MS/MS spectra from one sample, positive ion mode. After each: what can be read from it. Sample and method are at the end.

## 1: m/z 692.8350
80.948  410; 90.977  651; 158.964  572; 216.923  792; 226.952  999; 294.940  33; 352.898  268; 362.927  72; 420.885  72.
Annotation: Reads as inorganic or metal-containing ion. (p = 0.80). Retention time: 0.3 min.

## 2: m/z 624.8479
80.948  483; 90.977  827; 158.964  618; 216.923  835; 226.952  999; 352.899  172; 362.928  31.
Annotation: Reads as inorganic or metal-containing ion. (p = 0.80). Retention time: 0.3 min.

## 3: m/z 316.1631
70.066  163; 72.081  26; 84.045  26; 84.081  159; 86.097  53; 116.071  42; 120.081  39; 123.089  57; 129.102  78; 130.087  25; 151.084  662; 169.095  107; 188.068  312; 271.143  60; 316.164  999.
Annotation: Tentatively Lysylphenylalanine, NCCCCC(N)C(=O)NC(Cc1ccccc1)C(=O)O or a related isomer (C15H23N3O3, [M+Na]+). (p = 0.58). Retention time: 0.5 min.
Assigned peaks: m/z 316.164 precursor; m/z 271.143 C14H20N2NaO2+; m/z 188.068 C9H11NNaO2+; m/z 169.095 C6H14N2NaO2+; m/z 151.084 C6H12N2NaO+; m/z 129.102 C6H13N2O+; m/z 123.089 C5H12N2Na+; m/z 120.081 C8H10N+; m/z 116.071 C5H10NO2+; m/z 86.097 C5H12N+; m/z 84.081 C5H10N+; m/z 70.066 C4H8N+
Chance of each structure for C15H23N3O3 [M+Na]+: Lysylphenylalanine, NCCCCC(N)C(=O)NC(Cc1ccccc1)C(=O)O (58%); phenylalanyllysine, NCCCCC(NC(=O)C(N)Cc1ccccc1)C(=O)O (3%); CN(C(=O)C(N)Cc1ccccc1)C(CCCN)C(=O)O (3%); none of these (36%)

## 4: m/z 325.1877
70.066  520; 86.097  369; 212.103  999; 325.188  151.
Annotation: Formula candidates: C15H25N4O4+ (score 0.64, explains 100%). If right, neutral C15H24N4O4, [M+H]+. Assuming C15H25N4O4+: main product ions: 212.103 C9H14N3O3+, 86.097 C5H12N+, 70.066 C4H8N+. Retention time: 0.5 min.

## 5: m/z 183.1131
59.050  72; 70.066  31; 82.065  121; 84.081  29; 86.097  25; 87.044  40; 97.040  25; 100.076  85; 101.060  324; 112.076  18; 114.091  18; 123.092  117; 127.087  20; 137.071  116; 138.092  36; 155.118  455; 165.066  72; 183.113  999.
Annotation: Tentative composition C9H15N2O2+. (p = 0.86). Retention time: 0.6 min.
Assigned peaks: m/z 183.113 precursor; m/z 155.118 C8H15N2O+; m/z 138.092 C8H12NO+; m/z 137.071 C7H9N2O+; m/z 127.087 C6H11N2O+; m/z 123.092 C7H11N2+; m/z 101.060 C5H9O2+; m/z 100.076 C5H10NO+; m/z 97.040 C4H5N2O+; m/z 87.044 C4H7O2+; m/z 86.097 C5H12N+; m/z 84.081 C5H10N+; m/z 82.065 C5H8N+; m/z 70.066 C4H8N+; m/z 59.050 C3H7O+

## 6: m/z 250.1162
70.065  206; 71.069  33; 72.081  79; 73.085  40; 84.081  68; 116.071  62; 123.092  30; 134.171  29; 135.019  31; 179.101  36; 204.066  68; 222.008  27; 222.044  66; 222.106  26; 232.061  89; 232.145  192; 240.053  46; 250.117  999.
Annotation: Tentative composition C10H17N3NaO3+. Another ion of the same compound would help confirm this. Retention time: 0.8 min.

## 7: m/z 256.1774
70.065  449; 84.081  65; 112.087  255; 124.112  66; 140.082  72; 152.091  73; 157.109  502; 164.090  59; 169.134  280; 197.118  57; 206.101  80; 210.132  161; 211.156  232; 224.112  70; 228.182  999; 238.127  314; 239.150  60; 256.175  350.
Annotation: Tentative composition C11H22N5O2+. (p = 0.66). Retention time: 0.8 min.
Assigned peaks: m/z 256.175 precursor; m/z 239.150 C11H19N4O2+; m/z 228.182 C10H22N5O+; m/z 211.156 C10H19N4O+; m/z 169.134 C9H17N2O+; m/z 157.109 C6H13N4O+; m/z 140.082 C6H10N3O+; m/z 124.112 C8H14N+; m/z 112.087 C5H10N3+; m/z 84.081 C5H10N+; m/z 70.065 C4H8N+

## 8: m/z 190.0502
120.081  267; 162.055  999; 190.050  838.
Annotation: Tentatively Kynurenic acid, O=C(O)c1cc(=O)c2ccccc2[nH]1 (C10H7NO3, [M+H]+). (p = 0.61). Retention time: 1.3 min.
Assigned peaks: m/z 190.050 precursor; m/z 162.055 C9H8NO2+
Chance of each structure for C10H7NO3 [M+H]+: Kynurenic acid, O=C(O)c1cc(=O)c2ccccc2[nH]1 (61%); 8-hydroxy-2-quinolinecarboxylic acid, O=C(O)c1ccc2cccc(O)c2n1 (5%); none of these (34%)

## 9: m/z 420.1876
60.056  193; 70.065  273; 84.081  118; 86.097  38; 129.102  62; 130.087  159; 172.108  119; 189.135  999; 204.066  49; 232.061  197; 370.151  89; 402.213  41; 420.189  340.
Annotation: Formula candidates: C19H26N5O6+ (score 0.36, explains 94%). Small ions: 172.108 C7H14N3O2+, 130.087 C6H12NO2+, 129.102 C6H13N2O+, 84.081 C5H10N+, 70.065 C4H8N+. Possible markers: 70.065 (proline immonium). Retention time: 1.5 min.

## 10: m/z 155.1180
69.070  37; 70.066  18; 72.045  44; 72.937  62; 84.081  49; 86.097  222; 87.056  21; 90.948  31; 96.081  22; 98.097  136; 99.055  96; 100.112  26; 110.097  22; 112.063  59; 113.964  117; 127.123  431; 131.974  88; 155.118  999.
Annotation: Likely formula C8H14N2O ([M+H]+, ion C8H15N2O+). (p = 0.75). Retention time: 2.3 min.
Assigned peaks: m/z 155.118 precursor; m/z 127.123 C7H15N2+; m/z 110.097 C7H12N+; m/z 100.112 C6H14N+; m/z 99.055 C4H7N2O+; m/z 98.097 C6H12N+; m/z 96.081 C6H10N+; m/z 87.056 C3H7N2O+; m/z 86.097 C5H12N+; m/z 84.081 C5H10N+; m/z 72.045 C3H6NO+; m/z 70.066 C4H8N+; m/z 69.070 C5H9+

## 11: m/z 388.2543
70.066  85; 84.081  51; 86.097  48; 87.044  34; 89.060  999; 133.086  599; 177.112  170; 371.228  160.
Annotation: [M+NH4]+ of C16H34O9, probably Octaethylene glycol, OCCOCCOCCOCCOCCOCCOCCOCCO. Class: Organooxygen compounds. (p = 0.90). Retention time: 2.5 min.
Assigned peaks: m/z 371.228 C16H35O9+; m/z 177.112 C8H17O4+ (*CCOCCOCCOCCO); m/z 133.086 C6H13O3+ (*CCOCCOCCO); m/z 89.060 C4H9O2+ (*CCOCCO)
Chance of each structure for C16H34O9 [M+NH4]+: Octaethylene glycol, OCCOCCOCCOCCOCCOCCOCCOCCO (90%); none of these (10%)

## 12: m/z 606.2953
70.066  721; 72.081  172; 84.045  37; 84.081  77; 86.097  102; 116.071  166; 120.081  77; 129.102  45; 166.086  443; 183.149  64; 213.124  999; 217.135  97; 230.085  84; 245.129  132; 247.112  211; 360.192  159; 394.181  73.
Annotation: Likely formula C29H43N5O7S ([M+H]+, ion C29H44N5O7S+). Class: Polypeptides. (p = 0.80). Retention time: 2.7 min.
Assigned peaks: m/z 245.129 C14H17N2O2+; m/z 230.085 C10H16NO3S+; m/z 217.135 C13H17N2O+; m/z 213.124 C10H17N2O3+; m/z 183.149 C10H19N2O+; m/z 166.086 C9H12NO2+; m/z 129.102 C6H13N2O+; m/z 120.081 C8H10N+; m/z 116.071 C5H10NO2+; m/z 86.097 C5H12N+; m/z 84.081 C5H10N+; m/z 72.081 C4H10N+; m/z 70.066 C4H8N+

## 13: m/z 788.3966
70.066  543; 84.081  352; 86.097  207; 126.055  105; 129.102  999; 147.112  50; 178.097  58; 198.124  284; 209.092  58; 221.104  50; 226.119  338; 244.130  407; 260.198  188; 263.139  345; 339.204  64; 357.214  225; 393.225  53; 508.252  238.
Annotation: Small ions: 129.102 C6H13N2O+, 126.055 C6H8NO2+, 86.097 C5H12N+, 84.081 C5H10N+, 70.066 C4H8N+. Possible markers: 86.097 (leucine or isoleucine immonium), 84.081 (lysine or pipecolate immonium), 70.066 (proline immonium). Retention time: 2.8 min.

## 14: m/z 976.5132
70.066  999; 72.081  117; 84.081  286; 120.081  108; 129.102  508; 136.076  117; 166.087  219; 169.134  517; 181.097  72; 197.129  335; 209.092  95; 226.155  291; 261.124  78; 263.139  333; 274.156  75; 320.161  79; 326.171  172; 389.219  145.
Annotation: Small ions: 169.134 C9H17N2O+, 136.076 C8H10NO+, 129.102 C6H13N2O+, 120.081 C8H10N+, 84.081 C5H10N+, 72.081 C4H10N+, 70.066 C4H8N+. Possible markers: 84.081 (lysine or pipecolate immonium), 70.066 (proline immonium). Retention time: 3.0 min.

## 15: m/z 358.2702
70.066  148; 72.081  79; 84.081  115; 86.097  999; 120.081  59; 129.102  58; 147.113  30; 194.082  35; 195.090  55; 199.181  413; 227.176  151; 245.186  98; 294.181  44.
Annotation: Likely formula C18H35N3O4 ([M+H]+, ion C18H36N3O4+). (p = 0.95). Retention time: 3.1 min.
Assigned peaks: m/z 245.186 C12H25N2O3+; m/z 227.176 C12H23N2O2+; m/z 199.181 C11H23N2O+; m/z 129.102 C6H13N2O+; m/z 120.081 C8H10N+; m/z 86.097 C5H12N+; m/z 84.081 C5H10N+; m/z 72.081 C4H10N+; m/z 70.066 C4H8N+
Chance of each structure for C18H35N3O4 [M+H]+: Leu-leu-leu, CC(C)CC(N)C(=O)NC(CC(C)C)C(=O)NC(CC(C)C)C(=O)O (15%); Ile-Ile-Ile, CCC(C)C(N)C(=O)NC(C(=O)NC(C(=O)O)C(C)CC)C(C)CC (4%); none of these (81%)

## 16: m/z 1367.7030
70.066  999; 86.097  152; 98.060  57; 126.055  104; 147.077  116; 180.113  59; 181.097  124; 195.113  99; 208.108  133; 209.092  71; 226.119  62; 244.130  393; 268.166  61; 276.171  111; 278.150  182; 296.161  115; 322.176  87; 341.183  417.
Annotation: Small ions: 147.077 C5H11N2O3+, 126.055 C6H8NO2+, 98.060 C5H8NO+, 86.097 C5H12N+, 70.066 C4H8N+. Possible markers: 86.097 (leucine or isoleucine immonium), 70.066 (proline immonium). Retention time: 3.1 min.

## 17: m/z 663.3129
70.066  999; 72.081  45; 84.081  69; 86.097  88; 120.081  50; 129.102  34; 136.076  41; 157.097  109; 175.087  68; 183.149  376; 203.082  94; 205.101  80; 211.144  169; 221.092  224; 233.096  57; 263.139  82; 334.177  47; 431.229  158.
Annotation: Formula candidates: C33H47N2O12+ (score 0.23, explains 100%). Small ions: 157.097 C7H13N2O2+, 120.081 C8H10N+, 86.097 C5H12N+, 84.081 C5H10N+, 70.066 C4H8N+. Possible markers: 70.066 (proline immonium). Retention time: 3.4 min.

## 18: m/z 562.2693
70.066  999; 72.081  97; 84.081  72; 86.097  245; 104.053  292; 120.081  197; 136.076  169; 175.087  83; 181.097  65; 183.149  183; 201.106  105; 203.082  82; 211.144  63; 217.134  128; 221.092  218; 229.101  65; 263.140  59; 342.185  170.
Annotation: Small ions: 136.076 C8H10NO+, 120.081 C8H10N+, 86.097 C5H12N+, 84.081 C5H10N+, 72.081 C4H10N+, 70.066 C4H8N+. Possible markers: 136.076 (tyrosine immonium), 120.081 (phenylalanine immonium), 86.097 (leucine or isoleucine immonium). Retention time: 3.4 min.

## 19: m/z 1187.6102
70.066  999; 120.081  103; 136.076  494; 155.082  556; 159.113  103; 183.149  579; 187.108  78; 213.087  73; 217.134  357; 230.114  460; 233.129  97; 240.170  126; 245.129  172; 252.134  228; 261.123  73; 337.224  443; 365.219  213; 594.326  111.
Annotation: Small ions: 159.113 C7H15N2O2+, 155.082 C7H11N2O2+, 136.076 C8H10NO+, 120.081 C8H10N+, 70.066 C4H8N+. Possible markers: 136.076 (tyrosine immonium), 70.066 (proline immonium). Retention time: 3.5 min.

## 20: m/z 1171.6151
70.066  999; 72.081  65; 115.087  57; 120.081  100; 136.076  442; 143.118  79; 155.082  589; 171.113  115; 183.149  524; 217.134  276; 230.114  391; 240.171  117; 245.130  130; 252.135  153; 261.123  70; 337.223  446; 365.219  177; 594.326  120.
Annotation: Small ions: 171.113 C8H15N2O2+, 155.082 C7H11N2O2+, 143.118 C7H15N2O+, 136.076 C8H10NO+, 120.081 C8H10N+, 115.087 C5H11N2O+, 72.081 C4H10N+, 70.066 C4H8N+. Possible markers: 136.076 (tyrosine immonium), 70.066 (proline immonium). Retention time: 3.5 min.

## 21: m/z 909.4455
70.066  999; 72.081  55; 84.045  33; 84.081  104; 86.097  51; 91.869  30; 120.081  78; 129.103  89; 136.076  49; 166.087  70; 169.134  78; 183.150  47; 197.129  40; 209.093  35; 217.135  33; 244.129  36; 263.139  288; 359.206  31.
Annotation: Tentative composition C46H62N8NaO10+. Another ion of the same compound would help confirm this. (p = 0.74). Retention time: 3.7 min.
Assigned peaks: m/z 263.139 C14H19N2O3+; m/z 197.129 C10H17N2O2+; m/z 183.150 C10H19N2O+; m/z 169.134 C9H17N2O+; m/z 166.087 C9H12NO2+; m/z 136.076 C8H10NO+; m/z 129.103 C6H13N2O+; m/z 120.081 C8H10N+; m/z 86.097 C5H12N+; m/z 84.081 C5H10N+; m/z 72.081 C4H10N+; m/z 70.066 C4H8N+

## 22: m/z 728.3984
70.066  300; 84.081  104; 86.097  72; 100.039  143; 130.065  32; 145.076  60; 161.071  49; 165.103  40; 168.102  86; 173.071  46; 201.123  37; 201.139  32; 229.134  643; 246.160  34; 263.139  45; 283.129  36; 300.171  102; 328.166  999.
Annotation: Small ions: 145.076 C9H9N2+, 100.039 C4H6NO2+, 86.097 C5H12N+, 84.081 C5H10N+, 70.066 C4H8N+. Possible markers: 70.066 (proline immonium). Retention time: 3.7 min.

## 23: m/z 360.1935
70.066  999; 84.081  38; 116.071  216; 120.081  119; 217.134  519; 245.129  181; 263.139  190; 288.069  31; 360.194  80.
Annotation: Tentatively Pro-Phe-Pro, O=C(NC(Cc1ccccc1)C(=O)N1CCCC1C(=O)O)C1CCCN1 or a related isomer (C19H25N3O4, [M+H]+). (p = 0.52). Retention time: 3.9 min.
Assigned peaks: m/z 360.194 precursor; m/z 263.139 C14H19N2O3+; m/z 245.129 C14H17N2O2+; m/z 217.134 C13H17N2O+; m/z 120.081 C8H10N+; m/z 116.071 C5H10NO2+; m/z 70.066 C4H8N+
Chance of each structure for C19H25N3O4 [M+H]+: Pro-Phe-Pro, O=C(NC(Cc1ccccc1)C(=O)N1CCCC1C(=O)O)C1CCCN1 (44%); Phe-Pro-Pro, NC(Cc1ccccc1)C(=O)N1CCCC1C(=O)N1CCCC1C(=O)O (5%); none of these (51%)

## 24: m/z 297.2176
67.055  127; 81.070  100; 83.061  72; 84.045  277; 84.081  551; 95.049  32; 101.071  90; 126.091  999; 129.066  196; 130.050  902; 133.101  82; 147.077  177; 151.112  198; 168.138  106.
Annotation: Tentative composition C16H29N2O3+. This scan alone may not settle the call. (p = 0.76). Retention time: 4.1 min.
Assigned peaks: m/z 168.138 C10H18NO+; m/z 151.112 C10H15O+; m/z 147.077 C5H11N2O3+; m/z 133.101 C10H13+; m/z 130.050 C5H8NO3+; m/z 129.066 C5H9N2O2+; m/z 126.091 C7H12NO+; m/z 101.071 C4H9N2O+; m/z 84.081 C5H10N+; m/z 84.045 C4H6NO+; m/z 83.061 C4H7N2+; m/z 81.070 C6H9+; m/z 67.055 C5H7+

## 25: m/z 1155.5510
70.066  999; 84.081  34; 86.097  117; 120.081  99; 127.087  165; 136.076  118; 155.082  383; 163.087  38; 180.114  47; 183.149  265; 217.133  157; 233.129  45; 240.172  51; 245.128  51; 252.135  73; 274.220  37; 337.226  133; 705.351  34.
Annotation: Small ions: 155.082 C7H11N2O2+, 136.076 C8H10NO+, 127.087 C6H11N2O+, 120.081 C8H10N+, 86.097 C5H12N+, 70.066 C4H8N+. Possible markers: 70.066 (proline immonium). Retention time: 4.2 min.

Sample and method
Organism listed for the study: Bacteria
Acquired on: Q Exactive
Sample: strain: JB182
Dataset: Cheese culture extracts 20190516
